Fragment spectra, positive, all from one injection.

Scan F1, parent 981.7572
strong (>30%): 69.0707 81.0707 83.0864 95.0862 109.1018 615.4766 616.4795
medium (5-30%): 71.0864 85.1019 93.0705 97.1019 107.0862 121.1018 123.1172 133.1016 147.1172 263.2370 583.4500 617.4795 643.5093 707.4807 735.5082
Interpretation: By mass alone: 147.1172 C11H15+, 133.1016 C10H13+, 123.1172 C9H15+, 121.1018 C9H13+, 109.1018 C8H13+, 107.0862 C8H11+, 97.1019 C7H13+, 95.0862 C7H11+, 93.0705 C7H9+, 85.1019 C6H13+, 83.0864 C6H11+, 81.0707 C6H9+, 71.0864 C5H11+, 69.0707 C5H9+. Observed at 15.2 min.

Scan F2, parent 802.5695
strong (>30%): 184.0738 198.0894 [C6H17NO4P+] 385.2744
medium (5-30%): 60.0817 [C3H10N+] 67.0551 [C5H7+] 79.0550 [C6H7+] 81.0706 [C6H9+] 86.0972 [C5H12N+] 91.0550 [C7H7+] 93.0706 [C7H9+] 95.0862 [C7H11+] 105.0705 [C8H9+] 125.0003 [C2H6O4P+] 139.0159 [C3H8O4P+] 139.1234 199.0931 418.3093 [C22H45NO4P+] 744.5917
weak (<5%): 119.0860 [C9H11+] 131.0860 185.0776 386.2787
Interpretation: Ion formula probably C47H81NO7P+. Class: Glycerophospholipids. Observed at 13.1 min.

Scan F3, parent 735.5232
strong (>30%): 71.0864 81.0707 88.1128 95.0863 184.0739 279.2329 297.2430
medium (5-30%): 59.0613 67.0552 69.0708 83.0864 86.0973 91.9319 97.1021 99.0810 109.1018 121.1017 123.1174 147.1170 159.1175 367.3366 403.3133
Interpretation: By mass alone: 159.1175 C12H15+, 123.1174 C9H15+, 121.1017 C9H13+, 109.1018 C8H13+, 97.1021 C7H13+, 95.0863 C7H11+, 88.1128 C5H14N+, 86.0973 C5H12N+, 83.0864 C6H11+, 81.0707 C6H9+, 71.0864 C5H11+, 69.0708 C5H9+, 67.0552 C5H7+, 59.0613 C2H7N2+. Observed at 14.8 min.

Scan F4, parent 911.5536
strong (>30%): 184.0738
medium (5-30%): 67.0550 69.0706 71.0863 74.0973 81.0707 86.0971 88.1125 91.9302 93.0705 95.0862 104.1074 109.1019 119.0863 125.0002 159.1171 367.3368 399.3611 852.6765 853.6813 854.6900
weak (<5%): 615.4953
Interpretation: By mass alone: 119.0863 C9H11+, 109.1019 C8H13+, 104.1074 C5H14NO+, 95.0862 C7H11+, 93.0705 C7H9+, 88.1125 C5H14N+, 86.0971 C5H12N+, 81.0707 C6H9+, 74.0973 C4H12N+, 71.0863 C5H11+, 69.0706 C5H9+, 67.0550 C5H7+. Observed at 14.7 min.

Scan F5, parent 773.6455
strong (>30%): 184.0737 337.2353
medium (5-30%): 81.0706 [C6H9+] 86.0972 [C5H12N+] 95.0862 [C7H11+] 125.0003 [C2H6O4P+] 264.2687 [C18H34N+] 279.2321 [C18H31O2+] 338.2386 341.3056 [C21H41O3+] 399.3623 632.6356 [C42H82NO2+ loss of C2H8NO4P] 735.5910 736.5946 737.5980
weak (<5%): 67.0551 83.0864 109.1017 185.0772 397.3321 400.3678 614.6257 [C42H80NO+ loss of C2H10NO5P]
Interpretation: C44H90N2O6P+; most likely C44H89N2O6P as [M+H]+. No structure assigned. Observed at 14.5 min.

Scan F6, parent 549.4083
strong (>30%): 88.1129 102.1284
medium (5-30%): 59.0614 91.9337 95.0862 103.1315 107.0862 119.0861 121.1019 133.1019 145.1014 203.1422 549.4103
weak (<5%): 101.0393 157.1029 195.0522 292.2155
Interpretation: By mass alone: 145.1014 C11H13+, 133.1019 C10H13+, 121.1019 C9H13+, 119.0861 C9H11+, 107.0862 C8H11+, 102.1284 C6H16N+, 95.0862 C7H11+, 88.1129 C5H14N+, 59.0614 C2H7N2+. Observed at 11.3 min.

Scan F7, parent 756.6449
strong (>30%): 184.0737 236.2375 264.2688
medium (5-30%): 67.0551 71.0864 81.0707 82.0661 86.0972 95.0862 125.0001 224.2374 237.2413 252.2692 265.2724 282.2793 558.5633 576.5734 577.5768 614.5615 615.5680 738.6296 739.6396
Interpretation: By mass alone: 95.0862 C7H11+, 86.0972 C5H12N+, 82.0661 C5H8N+, 81.0707 C6H9+, 71.0864 C5H11+, 67.0551 C5H7+. Observed at 13.6 min.

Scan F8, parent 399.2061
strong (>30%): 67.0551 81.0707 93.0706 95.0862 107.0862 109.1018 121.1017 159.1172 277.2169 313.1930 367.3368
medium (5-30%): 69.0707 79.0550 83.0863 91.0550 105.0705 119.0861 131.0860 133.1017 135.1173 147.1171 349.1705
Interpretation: By mass alone: 159.1172 C12H15+, 147.1171 C11H15+, 135.1173 C10H15+, 133.1017 C10H13+, 131.0860 C10H11+, 121.1017 C9H13+, 119.0861 C9H11+, 109.1018 C8H13+, 107.0862 C8H11+, 105.0705 C8H9+, 95.0862 C7H11+, 93.0706 C7H9+, 91.0550 C7H7+, 83.0863 C6H11+, 81.0707 C6H9+, 79.0550 C6H7+, 69.0707 C5H9+, 67.0551 C5H7+. Observed at 14.5 min.

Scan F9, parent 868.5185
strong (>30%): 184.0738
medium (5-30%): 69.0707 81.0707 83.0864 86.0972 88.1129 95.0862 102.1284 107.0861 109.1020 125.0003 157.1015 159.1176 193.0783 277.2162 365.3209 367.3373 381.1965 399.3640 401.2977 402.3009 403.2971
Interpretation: By mass alone: 159.1176 C12H15+, 157.1015 C12H13+, 109.1020 C8H13+, 107.0861 C8H11+, 102.1284 C6H16N+, 95.0862 C7H11+, 88.1129 C5H14N+, 86.0972 C5H12N+, 83.0864 C6H11+, 81.0707 C6H9+, 69.0707 C5H9+. Observed at 15.0 min.

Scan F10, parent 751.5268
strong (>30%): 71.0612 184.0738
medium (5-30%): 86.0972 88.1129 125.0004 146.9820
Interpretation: By mass alone: 88.1129 C5H14N+, 86.0972 C5H12N+, 71.0612 C3H7N2+. Observed at 11.2 min.

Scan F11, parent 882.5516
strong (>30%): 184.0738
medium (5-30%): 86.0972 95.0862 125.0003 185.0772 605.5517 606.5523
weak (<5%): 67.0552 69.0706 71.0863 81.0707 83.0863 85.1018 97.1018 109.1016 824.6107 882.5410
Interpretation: By mass alone: 95.0862 C7H11+, 86.0972 C5H12N+. Observed at 12.7 min.

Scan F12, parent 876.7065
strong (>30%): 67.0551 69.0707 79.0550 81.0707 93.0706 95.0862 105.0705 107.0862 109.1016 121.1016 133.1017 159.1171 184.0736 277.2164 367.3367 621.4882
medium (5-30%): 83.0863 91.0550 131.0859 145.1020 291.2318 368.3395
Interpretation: By mass alone: 145.1020 C11H13+, 133.1017 C10H13+, 131.0859 C10H11+, 121.1016 C9H13+, 109.1016 C8H13+, 107.0862 C8H11+, 105.0705 C8H9+, 95.0862 C7H11+, 93.0706 C7H9+, 91.0550 C7H7+, 83.0863 C6H11+, 81.0707 C6H9+, 79.0550 C6H7+, 69.0707 C5H9+, 67.0551 C5H7+. Observed at 15.2 min.

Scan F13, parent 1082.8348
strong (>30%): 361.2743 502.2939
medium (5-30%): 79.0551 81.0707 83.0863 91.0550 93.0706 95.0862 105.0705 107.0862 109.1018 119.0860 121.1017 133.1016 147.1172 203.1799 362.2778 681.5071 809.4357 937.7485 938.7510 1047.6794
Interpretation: By mass alone: 147.1172 C11H15+, 133.1016 C10H13+, 121.1017 C9H13+, 119.0860 C9H11+, 109.1018 C8H13+, 107.0862 C8H11+, 105.0705 C8H9+, 95.0862 C7H11+, 93.0706 C7H9+, 91.0550 C7H7+, 83.0863 C6H11+, 81.0707 C6H9+, 79.0551 C6H7+. Observed at 15.2 min.

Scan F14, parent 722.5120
strong (>30%): 59.0613 184.0738 581.4935
medium (5-30%): 57.0344 [C3H5O+] 57.0709 [C4H9+] 71.0865 [C5H11+] 85.1021 [C6H13+] 86.0973 [C5H12N+] 88.1129 [C5H14N+] 91.9290 125.0007 [C2H6O4P+] 185.0775 186.0786 582.4927
weak (<5%): 50.9431 71.0739 91.9342 93.0710 95.9805 403.1302 448.1789
Interpretation: Ion formula probably C41H73NO7P+. This spectrum alone may not be enough to confirm it. Observed at 11.8 min.

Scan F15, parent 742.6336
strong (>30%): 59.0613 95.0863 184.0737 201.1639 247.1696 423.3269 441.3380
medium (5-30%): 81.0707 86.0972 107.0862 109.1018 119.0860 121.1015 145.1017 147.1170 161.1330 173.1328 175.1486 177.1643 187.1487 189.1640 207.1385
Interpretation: By mass alone: 161.1330 C12H17+, 145.1017 C11H13+, 121.1015 C9H13+, 119.0860 C9H11+, 109.1018 C8H13+, 107.0862 C8H11+, 95.0863 C7H11+, 86.0972 C5H12N+, 81.0707 C6H9+, 59.0613 C2H7N2+. Observed at 14.0 min.

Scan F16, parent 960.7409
strong (>30%): 184.0738 264.2688
medium (5-30%): 81.0706 82.0658 86.0972 91.9285 95.0863 125.0001 250.2523 252.2696 265.2716 282.2790 618.6201 619.6204 902.6985 903.7075 942.7271 943.7201
weak (<5%): 91.9347 93.0705 185.0774 600.6153
Interpretation: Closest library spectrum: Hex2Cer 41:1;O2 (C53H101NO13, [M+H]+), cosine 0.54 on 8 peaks; too weak to name it. By mass alone: 95.0863 C7H11+, 86.0972 C5H12N+, 82.0658 C5H8N+, 81.0706 C6H9+. Observed at 14.1 min.

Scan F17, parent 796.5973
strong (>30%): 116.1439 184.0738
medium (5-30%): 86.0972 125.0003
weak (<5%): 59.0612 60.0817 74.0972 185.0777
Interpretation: By mass alone: 116.1439 C7H18N+, 86.0972 C5H12N+. Observed at 11.1 min.

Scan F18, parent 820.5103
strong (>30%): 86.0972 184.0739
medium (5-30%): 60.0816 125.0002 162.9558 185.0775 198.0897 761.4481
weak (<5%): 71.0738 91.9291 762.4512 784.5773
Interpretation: By mass alone: 86.0972 C5H12N+, 60.0816 C3H10N+. Observed at 11.5 min.

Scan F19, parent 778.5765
strong (>30%): 184.0738
medium (5-30%): 67.0551 [C5H7+] 79.0551 [C6H7+] 81.0707 [C6H9+] 86.0972 [C5H12N+] 91.0549 [C7H7+] 93.0706 [C7H9+] 95.0863 [C7H11+] 116.1439 [C7H18N+] 125.0003 [C2H6O4P+] 359.2589 [C23H35O3+] 387.2899 [C25H39O3+] 392.2931 [C20H43NO4P+] 720.5915
weak (<5%): 60.0817 69.0707 105.0705 107.0861 119.0861 185.0779 420.3262 637.5574
Interpretation: Ion formula probably C45H81NO7P+. Class: Glycerophospholipids. This scan alone may not settle the call. Observed at 13.5 min.

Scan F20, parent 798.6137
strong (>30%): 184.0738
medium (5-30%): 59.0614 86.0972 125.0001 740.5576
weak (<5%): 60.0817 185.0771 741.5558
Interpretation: By mass alone: 86.0972 C5H12N+, 59.0614 C2H7N2+. Observed at 11.9 min.

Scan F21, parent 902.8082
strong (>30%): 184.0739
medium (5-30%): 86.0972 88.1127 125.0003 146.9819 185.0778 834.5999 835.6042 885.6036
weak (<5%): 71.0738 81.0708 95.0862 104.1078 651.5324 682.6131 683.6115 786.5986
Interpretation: By mass alone: 88.1127 C5H14N+, 86.0972 C5H12N+. Observed at 13.3 min.

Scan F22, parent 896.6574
strong (>30%): 184.0738
medium (5-30%): 86.0972 [C5H12N+] 125.0002 [C2H6O4P+] 146.9819 837.5791 [C51H82O7P+ loss of C3H9N] 838.6317 [C52H87O6P+•] 896.6537 [C54H91NO7P+ (precursor)]
weak (<5%): 67.0550 69.0707 [C5H9+] 71.0738 81.0706 83.0862 [C6H11+] 88.1127 91.9320 95.0861 97.1018 104.1077 185.0773 839.6274
Interpretation: Tentatively the lipid PC 46:8 (C54H92NO8P, [M+H-H2O]+). Observed at 13.7 min.

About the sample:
Source: Homo sapiens
Instrument: Q-Exactive
Preparation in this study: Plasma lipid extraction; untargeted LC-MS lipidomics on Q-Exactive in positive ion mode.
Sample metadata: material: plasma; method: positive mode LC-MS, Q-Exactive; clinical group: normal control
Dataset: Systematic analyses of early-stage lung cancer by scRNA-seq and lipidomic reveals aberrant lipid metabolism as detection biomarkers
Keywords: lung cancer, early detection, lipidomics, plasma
